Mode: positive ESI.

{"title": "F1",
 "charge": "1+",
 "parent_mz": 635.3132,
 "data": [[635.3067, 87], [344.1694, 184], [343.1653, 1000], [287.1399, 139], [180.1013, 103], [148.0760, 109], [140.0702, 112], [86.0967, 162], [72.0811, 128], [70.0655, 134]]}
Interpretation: Low-mass fragments fit 86.0967 C5H12N+, 72.0811 C4H10N+, 70.0655 C4H8N+. Retention time: 178 s.

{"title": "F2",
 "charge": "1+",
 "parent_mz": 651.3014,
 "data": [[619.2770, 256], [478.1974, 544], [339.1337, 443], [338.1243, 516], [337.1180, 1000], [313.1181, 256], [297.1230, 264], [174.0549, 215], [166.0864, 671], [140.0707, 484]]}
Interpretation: C34H43N4O9+; most likely C34H42N4O9 as [M+H]+. No structure assigned. Retention time: 172 s.
Annotated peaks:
619.2770 C33H39N4O8+ (CH4O lost)
478.1974 C26H28N3O6+
339.1337 C19H19N2O4+
338.1243 C16H20NO7+
337.1180 C19H17N2O4+
313.1181 C17H17N2O4+
297.1230 C17H17N2O3+
174.0549 C10H8NO2+
166.0864 C9H12NO2+
140.0707 C7H10NO2+

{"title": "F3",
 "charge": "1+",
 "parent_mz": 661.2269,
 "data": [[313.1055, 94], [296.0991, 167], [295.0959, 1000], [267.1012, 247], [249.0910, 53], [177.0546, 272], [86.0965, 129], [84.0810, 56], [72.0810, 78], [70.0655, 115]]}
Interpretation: Low-mass fragments fit 86.0965 C5H12N+, 84.0810 C5H10N+, 72.0810 C4H10N+, 70.0655 C4H8N+. Retention time: 174 s.

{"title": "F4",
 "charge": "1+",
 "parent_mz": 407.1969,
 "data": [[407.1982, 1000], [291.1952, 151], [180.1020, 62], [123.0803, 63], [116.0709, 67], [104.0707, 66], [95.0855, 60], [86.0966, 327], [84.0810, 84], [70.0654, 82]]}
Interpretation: Low-mass fragments fit 116.0709 C5H10NO2+, 104.0707 C4H10NO2+, 95.0855 C7H11+, 86.0966 C5H12N+, 84.0810 C5H10N+, 70.0654 C4H8N+. Tentative formulas, best first: C24H27N2O4+ (92% of fragment height). Retention time: 172 s.

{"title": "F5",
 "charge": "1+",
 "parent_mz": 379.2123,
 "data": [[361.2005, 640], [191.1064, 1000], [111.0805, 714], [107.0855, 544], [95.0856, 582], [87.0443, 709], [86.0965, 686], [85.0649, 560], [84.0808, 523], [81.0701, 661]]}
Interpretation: Mass differences fit H2O to 361.2005. Tentative formulas, best first: C22H27N4O2+ (100% of fragment height). If right, neutral C22H26N4O2, [M+H]+. If C22H27N4O2+: assigned ions: 361.2005 C22H25N4O+, 191.1064 C12H15O2+, 111.0805 C7H11O+, 107.0855 C8H11+, 95.0856 C7H11+, 87.0443 C4H7O2+, 86.0965 C5H12N+, 85.0649 C5H9O+, 84.0808 C5H10N+, 81.0701 C6H9+. Retention time: 176 s.

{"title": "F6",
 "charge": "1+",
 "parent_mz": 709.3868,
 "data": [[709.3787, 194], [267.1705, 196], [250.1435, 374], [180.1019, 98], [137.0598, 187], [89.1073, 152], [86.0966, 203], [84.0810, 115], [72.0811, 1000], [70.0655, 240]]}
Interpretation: Low-mass fragments fit 89.1073 C4H13N2+, 86.0966 C5H12N+, 84.0810 C5H10N+, 72.0811 C4H10N+, 70.0655 C4H8N+. Retention time: 168 s.

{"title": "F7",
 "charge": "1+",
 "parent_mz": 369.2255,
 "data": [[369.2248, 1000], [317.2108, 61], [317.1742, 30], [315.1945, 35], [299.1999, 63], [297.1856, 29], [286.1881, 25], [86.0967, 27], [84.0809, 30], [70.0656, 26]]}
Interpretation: Mass differences fit 3 H2O to 315.1945. Low-mass fragments fit 86.0967 C5H12N+, 84.0809 C5H10N+, 70.0656 C4H8N+. Retention time: 175 s.

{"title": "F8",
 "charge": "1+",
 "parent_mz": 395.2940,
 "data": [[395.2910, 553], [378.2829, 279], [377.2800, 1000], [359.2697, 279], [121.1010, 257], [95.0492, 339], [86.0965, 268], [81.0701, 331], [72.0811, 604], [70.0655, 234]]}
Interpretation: Low-mass fragments fit 121.1010 C9H13+, 86.0965 C5H12N+, 81.0701 C6H9+, 72.0811 C4H10N+, 70.0655 C4H8N+. Retention time: 168 s.

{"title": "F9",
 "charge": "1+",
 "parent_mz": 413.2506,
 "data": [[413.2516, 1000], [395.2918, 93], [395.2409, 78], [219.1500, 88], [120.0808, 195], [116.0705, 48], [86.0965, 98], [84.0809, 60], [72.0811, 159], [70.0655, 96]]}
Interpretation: Mass differences fit H2O to 395.2409. Low-mass fragments fit 120.0808 C8H10N+, 116.0705 C5H10NO2+, 86.0965 C5H12N+, 84.0809 C5H10N+, 72.0811 C4H10N+, 70.0655 C4H8N+. Retention time: 169 s.

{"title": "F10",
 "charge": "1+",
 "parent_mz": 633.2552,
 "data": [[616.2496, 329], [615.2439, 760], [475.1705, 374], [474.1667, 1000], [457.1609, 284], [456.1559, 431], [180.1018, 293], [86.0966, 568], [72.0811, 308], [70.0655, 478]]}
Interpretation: C33H37N4O9+; most likely C33H36N4O9 as [M+H]+. No structure assigned. Retention time: 172 s.
Annotated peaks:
615.2439 C33H35N4O8+ (H2O lost)
457.1609 C23H25N2O8+
456.1559 C26H22N3O5+
180.1018 C10H14NO2+
86.0966 C5H12N+
72.0811 C4H10N+
70.0655 C4H8N+

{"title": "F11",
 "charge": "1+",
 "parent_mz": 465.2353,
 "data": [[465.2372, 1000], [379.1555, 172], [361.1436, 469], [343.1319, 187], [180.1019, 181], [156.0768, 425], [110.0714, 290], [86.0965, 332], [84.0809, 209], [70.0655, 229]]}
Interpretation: Tentative composition C25H34N2NaO5+. This ion alone may not settle the call. Retention time: 169 s.
Annotated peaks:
465.2372 C25H34N2NaO5+ (precursor)
180.1019 C10H14NO2+
86.0965 C5H12N+
84.0809 C5H10N+
70.0655 C4H8N+

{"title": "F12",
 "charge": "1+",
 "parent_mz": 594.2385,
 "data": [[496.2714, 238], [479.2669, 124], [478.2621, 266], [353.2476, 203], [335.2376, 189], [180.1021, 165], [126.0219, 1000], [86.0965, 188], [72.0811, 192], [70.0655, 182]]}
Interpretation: C26H44NO10S2+; most likely C26H43NO10S2 as [M+H]+. No structure assigned. Retention time: 177 s.
Chance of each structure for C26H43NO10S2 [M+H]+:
CC(CCC(=O)NCCS(=O)(=O)O)C1CCC2C3C(O)CC4CC(=O)CCC4(C)C3CC(OS(=O)(=O)O)C12C (in silico), p=0.06
CC(CCC(=O)NCCS(=O)(=O)O)C1CCC2C3C(O)C=C4CC(OS(=O)(=O)O)CCC4(C)C3CC(O)C12C, p=0.06
CC(CCC(=O)NCCS(=O)(=O)O)C1CCC2C3C(OS(=O)(=O)O)CC4CC(=O)CCC4(C)C3CC(O)C12C (in silico), p=0.04
other, p=0.84
Annotated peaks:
496.2714 C26H42NO6S+ (H2O4S lost)
478.2621 C22H40NO10+
353.2476 C24H33O2+
335.2376 C24H31O+
180.1021 C10H14NO2+
126.0219 C2H8NO3S+
86.0965 C5H12N+
72.0811 C4H10N+
70.0655 C4H8N+

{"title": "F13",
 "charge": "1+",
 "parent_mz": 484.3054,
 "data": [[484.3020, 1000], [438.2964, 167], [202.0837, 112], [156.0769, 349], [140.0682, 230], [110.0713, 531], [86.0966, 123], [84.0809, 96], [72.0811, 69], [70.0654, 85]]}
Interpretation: Low-mass fragments fit 86.0966 C5H12N+, 84.0809 C5H10N+, 72.0811 C4H10N+, 70.0654 C4H8N+. Retention time: 177 s.

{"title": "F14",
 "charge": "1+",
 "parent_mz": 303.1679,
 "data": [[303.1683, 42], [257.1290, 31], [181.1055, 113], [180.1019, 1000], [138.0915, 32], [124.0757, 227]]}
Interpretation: Tentative composition C17H23N2O3+. Retention time: 175 s.
Annotated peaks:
303.1683 C17H23N2O3+ (precursor)
180.1019 C10H14NO2+
124.0757 C7H10NO+

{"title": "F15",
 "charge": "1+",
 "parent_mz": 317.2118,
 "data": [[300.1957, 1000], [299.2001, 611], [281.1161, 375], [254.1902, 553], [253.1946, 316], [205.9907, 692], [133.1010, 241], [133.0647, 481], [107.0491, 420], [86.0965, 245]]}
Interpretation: Mass differences fit H2O to 299.2001. Low-mass fragments fit 133.1010 C10H13+, 86.0965 C5H12N+. Retention time: 167 s.

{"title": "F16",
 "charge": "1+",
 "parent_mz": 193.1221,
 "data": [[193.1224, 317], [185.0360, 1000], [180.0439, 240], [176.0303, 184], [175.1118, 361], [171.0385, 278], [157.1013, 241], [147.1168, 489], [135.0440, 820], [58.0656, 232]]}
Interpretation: The ion is C12H17O2+. Possibly formed in the source. Retention time: 171 s.
Annotated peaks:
193.1224 C12H17O2+ (precursor)
175.1118 C12H15O+ (H2O lost)
157.1013 C12H13+ (2 H2O lost)
147.1168 C11H15+ (CH2O2 lost)
135.0440 C8H7O2+ (C4H10 lost)

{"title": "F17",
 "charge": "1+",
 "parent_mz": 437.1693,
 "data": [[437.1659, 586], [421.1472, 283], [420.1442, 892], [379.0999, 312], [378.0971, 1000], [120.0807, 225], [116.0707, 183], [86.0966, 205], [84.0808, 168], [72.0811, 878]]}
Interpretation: Mass differences fit NH3 to 420.1442, C3H9N to 378.0971. Tentative formulas, best first: C24H25N2O6+ (82% of fragment height); C16H29N4O8S+ (88% of fragment height). If C24H25N2O6+: assigned ions: 420.1442 C24H22NO6+, 378.0971 C21H16NO6+, 120.0807 C8H10N+, 116.0707 C5H10NO2+, 86.0966 C5H12N+, 84.0808 C5H10N+, 72.0811 C4H10N+. Retention time: 173 s.

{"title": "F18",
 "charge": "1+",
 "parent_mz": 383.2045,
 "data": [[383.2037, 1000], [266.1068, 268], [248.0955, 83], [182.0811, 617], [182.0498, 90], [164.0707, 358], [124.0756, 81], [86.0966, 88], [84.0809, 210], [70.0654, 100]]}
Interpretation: Low-mass fragments fit 86.0966 C5H12N+, 84.0809 C5H10N+, 70.0654 C4H8N+. Retention time: 169 s.

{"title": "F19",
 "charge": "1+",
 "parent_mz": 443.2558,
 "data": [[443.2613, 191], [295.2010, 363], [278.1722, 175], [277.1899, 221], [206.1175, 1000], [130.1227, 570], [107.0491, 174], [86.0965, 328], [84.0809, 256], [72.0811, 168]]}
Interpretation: Tentative composition C25H35N2O5+. A better scan would help confirm this. Retention time: 168 s.
Chance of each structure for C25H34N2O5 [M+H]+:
O=C(CCc1ccc(O)cc1)NCCCN(CCCCO)C(=O)CCc1ccc(O)cc1 (in silico), p=0.11
other, p=0.89
Annotated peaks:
295.2010 C16H27N2O3+
277.1899 C16H25N2O2+
206.1175 C12H16NO2+
130.1227 C7H16NO+
107.0491 C7H7O+
86.0965 C5H12N+
84.0809 C5H10N+
72.0811 C4H10N+

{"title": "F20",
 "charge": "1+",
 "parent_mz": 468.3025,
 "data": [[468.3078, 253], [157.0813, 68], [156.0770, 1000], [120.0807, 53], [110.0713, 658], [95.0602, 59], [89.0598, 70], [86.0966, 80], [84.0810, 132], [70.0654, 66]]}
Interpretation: C24H42N3O6+; most likely C24H41N3O6 as [M+H]+. No structure assigned. Retention time: 174 s.
Annotated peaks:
468.3078 C24H42N3O6+ (precursor)
156.0770 C6H10N3O2+
120.0807 C8H10N+
110.0713 C5H8N3+
95.0602 C5H7N2+
86.0966 C5H12N+
84.0810 C5H10N+
70.0654 C4H8N+

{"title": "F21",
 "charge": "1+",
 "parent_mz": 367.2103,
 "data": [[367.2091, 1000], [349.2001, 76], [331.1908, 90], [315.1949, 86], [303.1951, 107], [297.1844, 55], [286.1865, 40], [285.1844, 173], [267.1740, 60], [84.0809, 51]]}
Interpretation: Mass differences fit H2O to 349.2001, 2 H2O to 331.1908, CH2O2 + H2O to 303.1951. Low-mass fragments fit 84.0809 C5H10N+. Retention time: 176 s.

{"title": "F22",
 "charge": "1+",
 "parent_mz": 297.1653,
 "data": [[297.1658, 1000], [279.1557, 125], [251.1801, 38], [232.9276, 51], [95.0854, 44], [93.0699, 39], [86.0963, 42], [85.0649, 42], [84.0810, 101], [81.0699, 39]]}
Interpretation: Mass differences fit H2O to 279.1557. Low-mass fragments fit 95.0854 C7H11+, 93.0699 C7H9+, 86.0963 C5H12N+, 84.0810 C5H10N+, 81.0699 C6H9+. Retention time: 168 s.

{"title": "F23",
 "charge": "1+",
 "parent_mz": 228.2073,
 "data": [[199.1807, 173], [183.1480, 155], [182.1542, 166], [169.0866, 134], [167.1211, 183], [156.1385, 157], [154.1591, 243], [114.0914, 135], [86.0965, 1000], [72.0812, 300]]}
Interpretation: The ion is C12H26N3O+. A better scan would help confirm this. Retention time: 175 s.
Annotated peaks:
199.1807 C11H23N2O+ (CH3N lost)
183.1480 C10H19N2O+ (C2H7N lost)
182.1542 C11H20NO+ (CH6N2 lost)
156.1385 C9H18NO+ (C3H8N2 lost)
154.1591 C10H20N+ (C2H6N2O lost)
114.0914 C6H12NO+
86.0965 C5H12N+
72.0812 C4H10N+

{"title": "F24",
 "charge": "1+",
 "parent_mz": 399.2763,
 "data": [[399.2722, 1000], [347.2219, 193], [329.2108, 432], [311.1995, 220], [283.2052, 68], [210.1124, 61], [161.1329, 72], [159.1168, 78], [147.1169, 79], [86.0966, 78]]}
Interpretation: Low-mass fragments fit 161.1329 C12H17+, 159.1168 C12H15+, 147.1169 C11H15+, 86.0966 C5H12N+. Retention time: 174 s.

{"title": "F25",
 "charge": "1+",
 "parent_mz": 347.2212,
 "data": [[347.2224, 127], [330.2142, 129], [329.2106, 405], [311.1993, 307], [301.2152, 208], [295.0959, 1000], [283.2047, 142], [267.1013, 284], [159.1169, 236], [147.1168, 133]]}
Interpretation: C21H31O4+; most likely C21H30O4 as [M+H]+. No structure assigned. Retention time: 176 s.
Annotated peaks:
347.2224 C21H31O4+ (precursor)
329.2106 C21H29O3+ (H2O lost)
311.1993 C21H27O2+ (2 H2O lost)
301.2152 C20H29O2+ (CH2O2 lost)
283.2047 C20H27O+ (CH2O2 + H2O lost)
159.1169 C12H15+
147.1168 C11H15+

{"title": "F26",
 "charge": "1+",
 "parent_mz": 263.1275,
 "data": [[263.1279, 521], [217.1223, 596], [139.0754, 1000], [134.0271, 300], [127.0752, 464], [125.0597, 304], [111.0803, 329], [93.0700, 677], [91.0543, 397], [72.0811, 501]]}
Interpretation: Mass differences fit CH2O2 to 217.1223. Low-mass fragments fit 93.0700 C7H9+, 91.0543 C7H7+, 72.0811 C4H10N+. Retention time: 176 s.

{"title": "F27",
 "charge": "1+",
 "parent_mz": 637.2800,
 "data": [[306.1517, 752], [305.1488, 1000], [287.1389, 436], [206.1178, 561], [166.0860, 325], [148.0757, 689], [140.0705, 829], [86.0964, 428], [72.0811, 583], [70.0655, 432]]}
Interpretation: Low-mass fragments fit 86.0964 C5H12N+, 72.0811 C4H10N+, 70.0655 C4H8N+. Retention time: 170 s.

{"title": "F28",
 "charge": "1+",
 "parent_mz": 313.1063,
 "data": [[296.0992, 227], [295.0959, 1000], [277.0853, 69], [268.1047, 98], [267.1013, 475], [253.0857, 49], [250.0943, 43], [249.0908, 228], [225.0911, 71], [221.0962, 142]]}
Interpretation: C18H17O5+; most likely C18H16O5 as [M+H]+. No structure assigned. Retention time: 173 s.
Annotated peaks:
295.0959 C18H15O4+ (H2O lost)
277.0853 C18H13O3+ (2 H2O lost)
267.1013 C17H15O3+ (CH2O2 lost)
253.0857 C16H13O3+ (C2H4O2 lost)
249.0908 C17H13O2+ (CH2O2 + H2O lost)
225.0911 C15H13O2+ (C3H4O3 lost)
221.0962 C16H13O+ (C2H4O4 lost)

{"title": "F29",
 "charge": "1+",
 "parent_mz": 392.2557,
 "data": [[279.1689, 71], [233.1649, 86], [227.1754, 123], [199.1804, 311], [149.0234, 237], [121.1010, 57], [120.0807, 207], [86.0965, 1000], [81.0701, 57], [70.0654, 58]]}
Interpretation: Tentatively Leu-Ile-Phe, CCC(C)C(NC(=O)C(N)CC(C)C)C(=O)NC(Cc1ccccc1)C(=O)O or a related isomer (C21H33N3O4, [M+H]+). Retention time: 169 s.
Annotated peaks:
279.1689 C15H23N2O3+
233.1649 C14H21N2O+
227.1754 C12H23N2O2+
199.1804 C11H23N2O+
149.0234 C8H5O3+
121.1010 C9H13+
120.0807 C8H10N+
86.0965 C5H12N+
81.0701 C6H9+
70.0654 C4H8N+

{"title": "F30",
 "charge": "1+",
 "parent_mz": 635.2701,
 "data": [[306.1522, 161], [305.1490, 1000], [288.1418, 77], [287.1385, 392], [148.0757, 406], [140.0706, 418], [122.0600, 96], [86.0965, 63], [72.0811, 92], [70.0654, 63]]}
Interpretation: C33H39N4O9+; most likely C33H38N4O9 as [M+H]+. No structure assigned. A better scan would help confirm this. Retention time: 171 s.
Annotated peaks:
305.1490 C16H21N2O4+
287.1385 C16H19N2O3+
148.0757 C9H10NO+
140.0706 C7H10NO2+
122.0600 C7H8NO+
86.0965 C5H12N+
72.0811 C4H10N+
70.0654 C4H8N+

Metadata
Organism or sample type: Mus musculus
Acquired on: Q Exactive
Preparation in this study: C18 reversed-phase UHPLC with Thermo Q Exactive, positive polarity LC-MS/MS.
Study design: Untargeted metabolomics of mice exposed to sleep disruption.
Strain: C57BL/6N
Treatment: sleep disruption (group not specified)
Method: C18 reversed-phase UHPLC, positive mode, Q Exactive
Data set: ONR MouseStudy
Repository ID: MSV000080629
